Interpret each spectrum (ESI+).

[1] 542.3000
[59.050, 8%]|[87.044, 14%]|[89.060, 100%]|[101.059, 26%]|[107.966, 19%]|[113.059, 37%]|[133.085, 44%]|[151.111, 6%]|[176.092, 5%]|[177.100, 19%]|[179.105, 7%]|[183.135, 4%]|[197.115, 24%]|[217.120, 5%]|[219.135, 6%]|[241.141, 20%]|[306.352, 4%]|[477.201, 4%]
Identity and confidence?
Small ions: 151.111 C10H15O+, 133.085 C6H13O3+, 113.059 C6H9O2+, 101.059 C5H9O2+, 89.060 C4H9O2+, 87.044 C4H7O2+. Possible markers: 133.085 (polyethylene glycol unit), 89.060 (polyethylene glycol unit). Retention time: 11.9 min.

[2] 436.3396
[57.070, 15%] "C4H9+"|[57.930, 3%]|[61.914, 3%]|[71.086, 17%] "C5H11+"|[85.101, 4%]|[101.059, 6%] "C5H9O2+"|[115.075, 4%] "C6H11O2+"|[143.826, 3%]|[149.022, 100%] "C8H5O3+"|[150.026, 7%]|[167.032, 4%] "C8H7O4+"|[377.828, 4%]
Which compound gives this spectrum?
[M+NH4]+ of C26H42O4; probably Diisononyl phthalate, CC(C)CCCCCCOC(=O)c1ccccc1C(=O)OCCCCCCC(C)C or a near isomer. Retention time: 11.9 min.
Possible structures for C26H42O4 [M+NH4]+ (probability): Diisononyl phthalate, CC(C)CCCCCCOC(=O)c1ccccc1C(=O)OCCCCCCC(C)C, p=0.40 | Bis(3,5,5-trimethylhexyl) phthalate, CC(CCOC(=O)c1ccccc1C(=O)OCCC(C)CC(C)(C)C)CC(C)(C)C, p=0.06 | Dinonyl phthalate, CCCCCCCCCOC(=O)c1ccccc1C(=O)OCCCCCCCCC, p=0.04 | other, p=0.50

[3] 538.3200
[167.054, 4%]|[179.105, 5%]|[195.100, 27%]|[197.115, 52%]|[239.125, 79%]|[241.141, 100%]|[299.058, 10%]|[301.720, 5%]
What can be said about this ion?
No annotation. Retention time: 12.0 min.

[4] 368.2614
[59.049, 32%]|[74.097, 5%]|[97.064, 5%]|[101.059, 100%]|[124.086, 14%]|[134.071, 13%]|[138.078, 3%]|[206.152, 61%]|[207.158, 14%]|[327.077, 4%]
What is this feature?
Ranked ion formulas (unconfirmed): C17H38NO7+ (64% of fragment height). Assuming C17H38NO7+: assigned ions: 101.059 C5H9O2+, 97.064 C6H9O+, 59.049 C3H7O+. Retention time: 12.0 min.

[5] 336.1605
[57.034, 6%] "C3H5O+"|[57.070, 27%] "C4H9+"|[59.049, 47%] "C3H7O+"|[87.044, 45%] "C4H7O2+"|[92.044, 12%]|[101.059, 100%] "C5H9O2+"|[112.039, 22%] "C5H6NO2+"|[140.069, 18%] "C7H10NO2+ (loss of C11H16OS)"|[144.010, 64%] "C5H6NO2S+ (loss of C13H20O)"|[172.041, 23%] "C7H10NO2S+ (loss of C11H16O)"|[193.029, 8%]|[216.046, 8%]|[221.098, 6%] "C13H17OS+ (loss of C5H9NO2)"|[234.056, 36%]|[235.040, 38%]|[291.103, 53%] "C16H19O3S+ (loss of C2H7N)"|[292.106, 10%]|[336.162, 42%] "precursor"
Identity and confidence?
Ion formula probably C18H26NO3S+. Retention time: 12.0 min.

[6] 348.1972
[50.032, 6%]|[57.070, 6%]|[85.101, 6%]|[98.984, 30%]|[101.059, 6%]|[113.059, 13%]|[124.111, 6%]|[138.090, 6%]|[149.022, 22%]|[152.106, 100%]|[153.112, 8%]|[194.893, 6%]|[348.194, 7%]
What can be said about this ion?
Small ions: 153.112 C7H13N4+, 113.059 C6H9O2+, 101.059 C5H9O2+, 85.101 C6H13+, 57.070 C4H9+. Retention time: 12.3 min.

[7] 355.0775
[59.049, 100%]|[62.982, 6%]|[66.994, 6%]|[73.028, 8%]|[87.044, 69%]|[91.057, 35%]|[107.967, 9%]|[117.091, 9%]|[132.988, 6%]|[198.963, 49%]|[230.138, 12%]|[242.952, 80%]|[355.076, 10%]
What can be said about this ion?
Small ions: 117.091 C6H13O2+, 87.044 C4H7O2+, 73.028 C3H5O2+, 59.049 C3H7O+. Retention time: 12.3 min.

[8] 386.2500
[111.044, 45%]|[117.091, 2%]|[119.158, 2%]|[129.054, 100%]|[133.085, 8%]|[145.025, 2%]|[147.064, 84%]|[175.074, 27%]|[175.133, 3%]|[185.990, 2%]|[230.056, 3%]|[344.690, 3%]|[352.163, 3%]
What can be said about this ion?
Ranked ion formulas (unconfirmed): C20H36NO6+ (75% of fragment height). Assuming C20H36NO6+: fragment formulas: 175.074 C11H11O2+, 147.064 C6H11O4+, 133.085 C6H13O3+, 129.054 C6H9O3+, 111.044 C6H7O2+. Retention time: 12.4 min.

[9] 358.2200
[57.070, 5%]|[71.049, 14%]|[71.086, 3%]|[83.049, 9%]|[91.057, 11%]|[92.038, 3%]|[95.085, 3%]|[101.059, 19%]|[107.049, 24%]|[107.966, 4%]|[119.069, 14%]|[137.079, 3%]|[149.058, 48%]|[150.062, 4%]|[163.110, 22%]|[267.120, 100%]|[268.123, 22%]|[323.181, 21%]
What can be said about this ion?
Ion formula probably C18H32NO6+. Retention time: 12.4 min.

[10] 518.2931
[89.059, 5%] "C4H9O2+"|[105.033, 41%] "C7H5O+"|[133.086, 3%]|[175.074, 100%] "C11H11O2+"|[176.077, 17%]|[188.133, 3%]|[219.100, 27%] "C13H15O3+"|[290.333, 3%]
What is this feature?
Ion formula probably C25H44NO10+. Retention time: 12.5 min.

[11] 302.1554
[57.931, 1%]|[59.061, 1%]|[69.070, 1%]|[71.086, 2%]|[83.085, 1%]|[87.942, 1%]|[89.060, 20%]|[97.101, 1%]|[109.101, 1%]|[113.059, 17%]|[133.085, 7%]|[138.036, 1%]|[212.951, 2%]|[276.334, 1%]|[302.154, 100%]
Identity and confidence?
Ranked ion formulas (unconfirmed): C12H25NNaO6+ (71% of fragment height). Small ions: 109.101 C8H13+, 97.101 C7H13+, 89.060 C4H9O2+, 83.085 C6H11+, 71.086 C5H11+, 69.070 C5H9+, 59.061 C2H7N2+. Possible markers: 89.060 (polyethylene glycol unit). Retention time: 12.6 min.

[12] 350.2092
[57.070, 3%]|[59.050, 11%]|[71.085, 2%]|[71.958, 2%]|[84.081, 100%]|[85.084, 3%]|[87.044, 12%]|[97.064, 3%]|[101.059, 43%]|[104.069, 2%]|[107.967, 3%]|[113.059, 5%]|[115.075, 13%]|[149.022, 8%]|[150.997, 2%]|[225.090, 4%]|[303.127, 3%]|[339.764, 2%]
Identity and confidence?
Ranked ion formulas (unconfirmed): C23H28NO2+ (62% of fragment height). Assuming C23H28NO2+: fragments: 115.075 C6H11O2+, 113.059 C6H9O2+, 101.059 C5H9O2+, 87.044 C4H7O2+, 84.081 C5H10N+, 59.050 C3H7O+. Retention time: 12.7 min.

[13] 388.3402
[55.055, 4%]|[57.070, 29%] "C4H9+"|[71.086, 41%] "C5H11+"|[89.060, 15%]|[101.059, 61%] "C5H9O2+"|[102.063, 4%]|[106.137, 4%]|[107.966, 6%]|[111.043, 53%] "C6H7O2+"|[129.054, 99%] "C6H9O3+"|[130.057, 6%]|[143.069, 5%] "C7H11O3+"|[147.025, 9%]|[147.064, 100%] "C6H11O4+"|[148.067, 6%]|[149.022, 6%]|[283.856, 4%]|[303.237, 5%]
Identity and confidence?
Likely Di(2-ethylhexyl) adipate, CCCCC(CC)COC(=O)CCCCC(=O)OCC(CC)CCCC (C22H42O4, [M+NH4]+). Retention time: 12.7 min.
Possible structures for C22H42O4 [M+NH4]+ (probability): Di(2-ethylhexyl) adipate, CCCCC(CC)COC(=O)CCCCC(=O)OCC(CC)CCCC, p=0.77 | other, p=0.23

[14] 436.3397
[57.070, 14%] "C4H9+"|[71.086, 19%] "C5H11+"|[101.059, 7%] "C5H9O2+"|[107.966, 4%]|[149.022, 100%] "C8H5O3+"|[150.025, 4%]|[305.797, 3%]|[405.339, 5%]
Best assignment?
[M+NH4]+ of C26H42O4; probably Diisononyl phthalate, CC(C)CCCCCCOC(=O)c1ccccc1C(=O)OCCCCCCC(C)C or a near isomer. Class: Benzene and substituted derivatives. Retention time: 12.8 min.
Possible structures for C26H42O4 [M+NH4]+ (probability): Diisononyl phthalate, CC(C)CCCCCCOC(=O)c1ccccc1C(=O)OCCCCCCC(C)C, p=0.40 | Bis(3,5,5-trimethylhexyl) phthalate, CC(CCOC(=O)c1ccccc1C(=O)OCCC(C)CC(C)(C)C)CC(C)(C)C, p=0.06 | Dinonyl phthalate, CCCCCCCCCOC(=O)c1ccccc1C(=O)OCCCCCCCCC, p=0.04 | other, p=0.50

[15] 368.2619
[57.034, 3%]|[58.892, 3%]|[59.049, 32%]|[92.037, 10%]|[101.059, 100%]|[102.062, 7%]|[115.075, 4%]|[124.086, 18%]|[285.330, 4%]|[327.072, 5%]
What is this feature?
Small ions: 124.086 C6H10N3+, 101.059 C5H9O2+. Retention time: 12.9 min.

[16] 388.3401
[57.070, 21%] "C4H9+"|[71.086, 29%] "C5H11+"|[83.049, 5%] "C5H7O+"|[89.060, 15%]|[101.059, 42%] "C5H9O2+"|[104.070, 6%]|[107.966, 3%]|[111.043, 50%] "C6H7O2+"|[129.054, 100%] "C6H9O3+"|[130.057, 6%]|[133.085, 5%]|[147.064, 59%] "C6H11O4+"|[149.023, 5%]|[179.140, 3%]|[185.894, 3%]|[215.979, 3%]|[370.325, 4%]
Annotation?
Likely Di(2-ethylhexyl) adipate, CCCCC(CC)COC(=O)CCCCC(=O)OCC(CC)CCCC (C22H42O4, [M+NH4]+). Retention time: 13.1 min.
Possible structures for C22H42O4 [M+NH4]+ (probability): Di(2-ethylhexyl) adipate, CCCCC(CC)COC(=O)CCCCC(=O)OCC(CC)CCCC, p=0.77 | other, p=0.23

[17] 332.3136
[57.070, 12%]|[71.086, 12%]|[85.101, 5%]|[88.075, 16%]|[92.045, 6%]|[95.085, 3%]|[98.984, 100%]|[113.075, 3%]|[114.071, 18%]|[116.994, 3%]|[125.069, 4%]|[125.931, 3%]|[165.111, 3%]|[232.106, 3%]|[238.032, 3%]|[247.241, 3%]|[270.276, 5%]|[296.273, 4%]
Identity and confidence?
The ion is C19H42NO3+. A better scan would help confirm this. Much of the strong signal is not assigned to this ion. Retention time: 13.2 min.

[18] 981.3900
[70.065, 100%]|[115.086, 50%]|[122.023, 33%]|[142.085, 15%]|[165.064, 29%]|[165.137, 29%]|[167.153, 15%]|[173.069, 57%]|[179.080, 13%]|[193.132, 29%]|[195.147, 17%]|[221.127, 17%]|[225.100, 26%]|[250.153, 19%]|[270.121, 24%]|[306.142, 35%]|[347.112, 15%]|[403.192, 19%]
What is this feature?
Small ions: 167.153 C10H19N2+, 165.137 C10H17N2+, 115.086 C5H11N2O+, 70.065 C4H8N+. Possible markers: 70.065 (proline immonium). Retention time: 13.3 min.

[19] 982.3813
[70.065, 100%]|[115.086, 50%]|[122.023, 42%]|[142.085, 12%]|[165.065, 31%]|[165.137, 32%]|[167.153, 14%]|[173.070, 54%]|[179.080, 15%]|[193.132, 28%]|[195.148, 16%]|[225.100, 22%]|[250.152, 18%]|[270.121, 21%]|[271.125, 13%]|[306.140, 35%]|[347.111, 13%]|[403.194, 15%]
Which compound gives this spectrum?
Small ions: 167.153 C10H19N2+, 165.137 C10H17N2+, 142.085 C7H12NO2+, 115.086 C5H11N2O+, 70.065 C4H8N+. Possible markers: 70.065 (proline immonium). Retention time: 13.3 min.

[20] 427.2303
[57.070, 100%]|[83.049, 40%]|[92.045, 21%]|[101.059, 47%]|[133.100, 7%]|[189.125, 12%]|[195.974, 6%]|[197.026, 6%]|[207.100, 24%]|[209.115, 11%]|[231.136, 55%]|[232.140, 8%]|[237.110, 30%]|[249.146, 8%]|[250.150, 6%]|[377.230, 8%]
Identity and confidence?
Small ions: 133.100 C10H13+, 101.059 C5H9O2+, 83.049 C5H7O+. Retention time: 13.3 min.

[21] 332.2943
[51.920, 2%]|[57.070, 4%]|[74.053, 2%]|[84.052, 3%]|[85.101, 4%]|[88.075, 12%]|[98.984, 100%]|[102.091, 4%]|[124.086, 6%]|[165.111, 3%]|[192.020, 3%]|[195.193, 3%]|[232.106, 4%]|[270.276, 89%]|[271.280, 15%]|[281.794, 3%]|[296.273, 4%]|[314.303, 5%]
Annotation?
Small ions: 124.086 C6H10N3+, 88.075 C4H10NO+. Retention time: 13.4 min.

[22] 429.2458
[57.070, 7%] "C4H9+"|[74.932, 3%]|[83.049, 4%]|[101.059, 4%] "C5H9O2+"|[107.966, 4%]|[111.044, 4%] "C6H7O2+"|[181.048, 16%] "C9H9O4+"|[209.115, 59%] "C12H17O3+"|[222.049, 4%]|[237.110, 100%] "C13H17O4+ (loss of C9H20O4)"|[238.113, 7%]|[265.177, 5%]|[268.302, 4%]|[355.173, 6%] "C18H27O7+ (loss of C4H10O)"
What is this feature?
Ion C22H37O8+, likely [M+H]+ of C22H36O8; structure open. Retention time: 13.4 min.

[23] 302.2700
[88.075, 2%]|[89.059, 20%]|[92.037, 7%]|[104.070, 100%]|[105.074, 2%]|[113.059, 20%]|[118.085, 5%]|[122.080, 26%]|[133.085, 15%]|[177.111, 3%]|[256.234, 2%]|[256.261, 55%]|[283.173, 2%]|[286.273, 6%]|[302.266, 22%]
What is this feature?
Small ions: 133.085 C6H13O3+, 122.080 C4H12NO3+, 104.070 C4H10NO2+, 89.059 C4H9O2+. Possible markers: 89.059 (polyethylene glycol unit). Retention time: 13.4 min.

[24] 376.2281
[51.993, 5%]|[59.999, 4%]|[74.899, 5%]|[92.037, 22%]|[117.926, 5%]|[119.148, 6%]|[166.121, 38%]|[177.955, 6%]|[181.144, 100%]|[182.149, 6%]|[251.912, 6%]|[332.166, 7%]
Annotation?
Ranked ion formulas (unconfirmed): C22H34NO2S+ (49% of fragment height). Retention time: 13.4 min.

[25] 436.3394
[55.929, 4%]|[57.070, 11%] "C4H9+"|[71.086, 26%] "C5H11+"|[79.060, 5%]|[92.045, 20%]|[96.983, 5%]|[101.059, 5%] "C5H9O2+"|[101.945, 4%]|[149.022, 100%] "C8H5O3+"|[150.025, 10%]|[150.168, 5%]|[167.032, 6%] "C8H7O4+"|[304.119, 5%]
Which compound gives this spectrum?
[M+NH4]+ of C26H42O4; probably Diisononyl phthalate, CC(C)CCCCCCOC(=O)c1ccccc1C(=O)OCCCCCCC(C)C or a near isomer. Retention time: 13.6 min.
Possible structures for C26H42O4 [M+NH4]+ (probability): Diisononyl phthalate, CC(C)CCCCCCOC(=O)c1ccccc1C(=O)OCCCCCCC(C)C, p=0.39 | Bis(3,5,5-trimethylhexyl) phthalate, CC(CCOC(=O)c1ccccc1C(=O)OCCC(C)CC(C)(C)C)CC(C)(C)C, p=0.06 | Dinonyl phthalate, CCCCCCCCCOC(=O)c1ccccc1C(=O)OCCCCCCCCC, p=0.04 | other, p=0.51

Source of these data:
Source: Theonella swinhoei
MS platform: Q Exactive
This injection: strain: yellow chemotype
Dataset: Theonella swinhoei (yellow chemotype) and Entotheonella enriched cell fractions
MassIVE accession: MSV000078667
